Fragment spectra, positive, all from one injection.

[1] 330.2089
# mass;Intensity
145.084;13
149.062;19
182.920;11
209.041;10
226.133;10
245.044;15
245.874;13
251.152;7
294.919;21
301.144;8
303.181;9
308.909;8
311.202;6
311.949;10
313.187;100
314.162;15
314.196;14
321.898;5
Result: Ion formula probably C20H28NO3+. A better scan would help confirm this. Much of the strong signal is not assigned to this ion. It comes off at 1.9 min.

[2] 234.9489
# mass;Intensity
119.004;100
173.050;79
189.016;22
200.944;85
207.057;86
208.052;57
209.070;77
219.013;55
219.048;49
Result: Likely inorganic or metal-containing ion. A better scan would help confirm this. It comes off at 1.4 min.

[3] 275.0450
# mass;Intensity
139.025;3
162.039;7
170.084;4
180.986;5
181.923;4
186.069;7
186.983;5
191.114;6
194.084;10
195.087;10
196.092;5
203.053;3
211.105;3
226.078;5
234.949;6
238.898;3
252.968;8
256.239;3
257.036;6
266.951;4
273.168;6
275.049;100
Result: Precursor loses H2O to 257.036, SO3 to 195.087. Formula: undetermined. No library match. It comes off at 1.9 min.

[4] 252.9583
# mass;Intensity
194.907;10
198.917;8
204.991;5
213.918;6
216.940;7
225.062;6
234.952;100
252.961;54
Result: Likely inorganic or metal-containing ion. A better scan would help confirm this. It comes off at 1.8 min.

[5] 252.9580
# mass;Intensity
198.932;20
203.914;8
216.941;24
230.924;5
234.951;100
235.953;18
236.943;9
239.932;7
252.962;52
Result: Likely inorganic or metal-containing ion. It comes off at 1.7 min.

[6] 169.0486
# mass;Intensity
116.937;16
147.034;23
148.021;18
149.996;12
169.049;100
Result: Ion formula probably C8H9O4+. A better scan would help confirm this. It comes off at 2.1 min.

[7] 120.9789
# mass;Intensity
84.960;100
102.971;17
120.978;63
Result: Likely inorganic or metal-containing ion. A better scan would help confirm this. It comes off at 1.9 min.

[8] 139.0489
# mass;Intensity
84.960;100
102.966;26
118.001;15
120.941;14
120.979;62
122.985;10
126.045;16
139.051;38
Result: Ion formula C6H7N2O2+; adduct and structure open. A better scan would help confirm this. Much of the strong signal is not assigned to this ion. It comes off at 1.5 min.

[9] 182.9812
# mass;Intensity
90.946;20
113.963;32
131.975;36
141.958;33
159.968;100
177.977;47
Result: Likely inorganic or metal-containing ion. It comes off at 1.6 min.

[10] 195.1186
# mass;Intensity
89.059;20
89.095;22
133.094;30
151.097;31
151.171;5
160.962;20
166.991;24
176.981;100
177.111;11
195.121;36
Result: Formula: undetermined. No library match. It comes off at 1.4 min.

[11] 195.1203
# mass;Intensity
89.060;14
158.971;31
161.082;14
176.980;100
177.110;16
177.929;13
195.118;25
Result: Precursor loses H2O to 177.110. Formula: undetermined. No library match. It comes off at 1.5 min.

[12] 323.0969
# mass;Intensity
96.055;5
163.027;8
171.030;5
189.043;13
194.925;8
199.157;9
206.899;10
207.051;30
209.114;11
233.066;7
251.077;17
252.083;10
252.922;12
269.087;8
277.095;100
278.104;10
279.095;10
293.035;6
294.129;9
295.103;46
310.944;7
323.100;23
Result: Ion formula probably C16H16N2NaO4+. It comes off at 1.5 min.
Fragment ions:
- m/z 323.100 precursor
- m/z 295.103 C15H16N2NaO3+ loss of CO
- m/z 277.095 C15H14N2NaO2+ loss of CH2O2
- m/z 269.087 C13H14N2NaO3+ loss of C3H2O
- m/z 251.077 C13H12N2NaO2+ loss of C3H4O2
- m/z 189.043 C11H6N2Na+ loss of C5H10O4

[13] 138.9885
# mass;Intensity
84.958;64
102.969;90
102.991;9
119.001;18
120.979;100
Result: Likely inorganic or metal-containing ion. A better scan would help confirm this. It comes off at 1.7 min.

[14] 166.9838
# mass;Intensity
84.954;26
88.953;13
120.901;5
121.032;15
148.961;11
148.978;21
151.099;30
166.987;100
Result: Likely inorganic or metal-containing ion. A better scan would help confirm this. It comes off at 1.9 min.

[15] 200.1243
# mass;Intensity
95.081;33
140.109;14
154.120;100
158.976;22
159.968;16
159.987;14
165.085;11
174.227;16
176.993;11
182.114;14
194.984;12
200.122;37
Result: Precursor loses H2O to 182.114, CH2O2 to 154.120. Formula: undetermined. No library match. It comes off at 2.1 min.

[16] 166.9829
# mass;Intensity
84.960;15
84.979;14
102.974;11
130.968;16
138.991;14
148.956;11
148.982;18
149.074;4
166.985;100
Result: Likely inorganic or metal-containing ion. A better scan would help confirm this. It comes off at 1.8 min.

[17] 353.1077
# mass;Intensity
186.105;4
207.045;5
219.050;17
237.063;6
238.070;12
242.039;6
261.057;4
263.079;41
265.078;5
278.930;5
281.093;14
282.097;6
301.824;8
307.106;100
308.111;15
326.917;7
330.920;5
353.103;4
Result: Tentative formulas, best first: C14H17N4O7+, score 0.10. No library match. It comes off at 1.4 min.

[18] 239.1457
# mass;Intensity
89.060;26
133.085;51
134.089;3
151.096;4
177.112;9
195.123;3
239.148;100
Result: Likely pentaethylene glycol, OCCOCCOCCOCCOCCO (C10H22O6, [M+H]+). Class: Organooxygen compounds. It comes off at 1.7 min.
Fragment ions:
- m/z 239.148 precursor
- m/z 195.123 C8H19O5+ loss of C2H4O
- m/z 177.112 C8H17O4+ loss of C2H6O2
- m/z 151.096 C6H15O4+ loss of C4H8O2
- m/z 133.085 C6H13O3+ loss of C4H10O3
- m/z 89.060 C4H9O2+ loss of C6H14O4
Candidates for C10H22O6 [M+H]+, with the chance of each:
- pentaethylene glycol, OCCOCCOCCOCCOCCO, p=0.87
- other, p=0.13

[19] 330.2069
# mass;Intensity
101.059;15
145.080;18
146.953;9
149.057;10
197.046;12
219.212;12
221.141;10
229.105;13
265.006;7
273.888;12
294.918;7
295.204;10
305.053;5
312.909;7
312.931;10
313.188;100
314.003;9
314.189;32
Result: Ion formula probably C20H28NO3+. A better scan would help confirm this. Much of the strong signal is not assigned to this ion. It comes off at 1.9 min.

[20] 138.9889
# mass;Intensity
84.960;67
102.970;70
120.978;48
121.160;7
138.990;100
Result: Likely inorganic or metal-containing ion. It comes off at 1.6 min.

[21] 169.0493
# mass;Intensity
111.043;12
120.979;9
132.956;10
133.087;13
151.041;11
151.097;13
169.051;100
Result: Ion C8H9O4+, likely [M+H]+ of C8H8O4; structure open. It comes off at 2.1 min.

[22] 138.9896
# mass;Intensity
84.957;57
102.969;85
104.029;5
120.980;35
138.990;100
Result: Probably not a sample metabolite as such: calcium adduct ion, CaCH7O5+. It comes off at 1.6 min.

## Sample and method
Sample origin: Homo sapiens
MS platform: maXis
Extract: ethanol-water 1:1
Material: facial skin swab
Method: C18 reverse phase, ESI positive, maXis
Clinical group: healthy
Project: Shiseido skin samples
MassIVE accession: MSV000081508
